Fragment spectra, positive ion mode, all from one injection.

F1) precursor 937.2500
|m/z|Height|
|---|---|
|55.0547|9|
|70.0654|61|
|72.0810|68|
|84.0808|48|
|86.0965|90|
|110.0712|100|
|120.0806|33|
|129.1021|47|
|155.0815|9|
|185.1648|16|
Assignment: By mass alone: 155.0815 C7H11N2O2+, 129.1021 C6H13N2O+, 120.0806 C8H10N+, 110.0712 C5H8N3+, 86.0965 C5H12N+, 84.0808 C5H10N+, 72.0810 C4H10N+, 70.0654 C4H8N+, 55.0547 C4H7+. Possible markers: 120.0806 (phenylalanine immonium), 110.0712 (histidine immonium), 86.0965 (leucine or isoleucine immonium). Formula: undetermined. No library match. RT 4.9 min.

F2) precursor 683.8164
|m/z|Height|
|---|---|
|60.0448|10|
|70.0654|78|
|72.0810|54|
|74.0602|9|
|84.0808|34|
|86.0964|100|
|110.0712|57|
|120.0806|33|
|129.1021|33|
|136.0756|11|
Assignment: By mass alone: 136.0756 C8H10NO+, 129.1021 C6H13N2O+, 120.0806 C8H10N+, 110.0712 C5H8N3+, 86.0964 C5H12N+, 84.0808 C5H10N+, 74.0602 C3H8NO+, 72.0810 C4H10N+, 70.0654 C4H8N+, 60.0448 C2H6NO+. Possible markers: 120.0806 (phenylalanine immonium), 110.0712 (histidine immonium), 86.0964 (leucine or isoleucine immonium). Formula: undetermined. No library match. RT 4.8 min.

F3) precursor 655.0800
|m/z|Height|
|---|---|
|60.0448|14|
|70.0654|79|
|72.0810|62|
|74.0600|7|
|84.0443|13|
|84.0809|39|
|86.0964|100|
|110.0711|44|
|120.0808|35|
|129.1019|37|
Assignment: By mass alone: 129.1019 C6H13N2O+, 120.0808 C8H10N+, 110.0711 C5H8N3+, 86.0964 C5H12N+, 84.0809 C5H10N+, 84.0443 C4H6NO+, 74.0600 C3H8NO+, 72.0810 C4H10N+, 70.0654 C4H8N+, 60.0448 C2H6NO+. Possible markers: 120.0808 (phenylalanine immonium), 110.0711 (histidine immonium), 86.0964 (leucine or isoleucine immonium). Formula: undetermined. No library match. RT 4.8 min.

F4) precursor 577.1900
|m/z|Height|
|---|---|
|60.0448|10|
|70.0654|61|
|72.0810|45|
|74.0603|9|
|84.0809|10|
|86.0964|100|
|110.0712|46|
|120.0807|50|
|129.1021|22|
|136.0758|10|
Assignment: By mass alone: 136.0758 C8H10NO+, 129.1021 C6H13N2O+, 120.0807 C8H10N+, 110.0712 C5H8N3+, 86.0964 C5H12N+, 84.0809 C5H10N+, 74.0603 C3H8NO+, 72.0810 C4H10N+, 70.0654 C4H8N+, 60.0448 C2H6NO+. Possible markers: 120.0807 (phenylalanine immonium), 110.0712 (histidine immonium), 70.0654 (proline immonium). Formula: undetermined. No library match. RT 5.3 min.

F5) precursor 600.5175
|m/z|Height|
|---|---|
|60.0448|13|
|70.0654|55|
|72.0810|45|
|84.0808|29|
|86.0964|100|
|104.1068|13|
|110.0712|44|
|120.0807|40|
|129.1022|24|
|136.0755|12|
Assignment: By mass alone: 136.0755 C8H10NO+, 129.1022 C6H13N2O+, 120.0807 C8H10N+, 110.0712 C5H8N3+, 104.1068 C5H14NO+, 86.0964 C5H12N+, 84.0808 C5H10N+, 72.0810 C4H10N+, 70.0654 C4H8N+, 60.0448 C2H6NO+. Possible markers: 120.0807 (phenylalanine immonium), 110.0712 (histidine immonium), 84.0808 (lysine or pipecolate immonium). Ranked ion formulas (unconfirmed): C35H70NO6+ 0.49. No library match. RT 5.1 min.

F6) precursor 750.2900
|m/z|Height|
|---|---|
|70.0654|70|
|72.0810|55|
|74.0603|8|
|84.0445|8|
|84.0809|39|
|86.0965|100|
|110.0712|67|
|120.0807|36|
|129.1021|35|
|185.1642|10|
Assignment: By mass alone: 129.1021 C6H13N2O+, 120.0807 C8H10N+, 110.0712 C5H8N3+, 86.0965 C5H12N+, 84.0809 C5H10N+, 84.0445 C4H6NO+, 74.0603 C3H8NO+, 72.0810 C4H10N+, 70.0654 C4H8N+. Possible markers: 120.0807 (phenylalanine immonium), 110.0712 (histidine immonium), 86.0965 (leucine or isoleucine immonium). Formula: undetermined. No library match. RT 4.6 min.

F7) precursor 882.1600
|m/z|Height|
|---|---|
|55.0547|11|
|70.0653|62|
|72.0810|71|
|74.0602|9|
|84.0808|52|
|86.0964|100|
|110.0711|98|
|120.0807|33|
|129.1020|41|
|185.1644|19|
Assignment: By mass alone: 129.1020 C6H13N2O+, 120.0807 C8H10N+, 110.0711 C5H8N3+, 86.0964 C5H12N+, 84.0808 C5H10N+, 74.0602 C3H8NO+, 72.0810 C4H10N+, 70.0653 C4H8N+, 55.0547 C4H7+. Possible markers: 120.0807 (phenylalanine immonium), 110.0711 (histidine immonium), 86.0964 (leucine or isoleucine immonium). Formula: undetermined. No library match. RT 5.3 min.

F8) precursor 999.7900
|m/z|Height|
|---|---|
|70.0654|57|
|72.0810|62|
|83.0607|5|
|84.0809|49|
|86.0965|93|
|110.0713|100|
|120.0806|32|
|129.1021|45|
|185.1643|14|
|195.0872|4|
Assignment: By mass alone: 129.1021 C6H13N2O+, 120.0806 C8H10N+, 110.0713 C5H8N3+, 86.0965 C5H12N+, 84.0809 C5H10N+, 72.0810 C4H10N+, 70.0654 C4H8N+. Possible markers: 120.0806 (phenylalanine immonium), 110.0713 (histidine immonium), 86.0965 (leucine or isoleucine immonium). Formula: undetermined. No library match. RT 5.2 min.

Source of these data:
Source: Mus musculus
Acquired on: Q Exactive
Preparation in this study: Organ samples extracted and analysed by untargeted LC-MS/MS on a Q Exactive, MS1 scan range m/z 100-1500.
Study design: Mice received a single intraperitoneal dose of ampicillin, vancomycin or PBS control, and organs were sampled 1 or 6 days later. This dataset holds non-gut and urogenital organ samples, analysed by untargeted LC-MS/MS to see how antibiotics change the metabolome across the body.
Run details: sex: female; material: blood
Data set: ABX 3D Mouse Plates 22-28
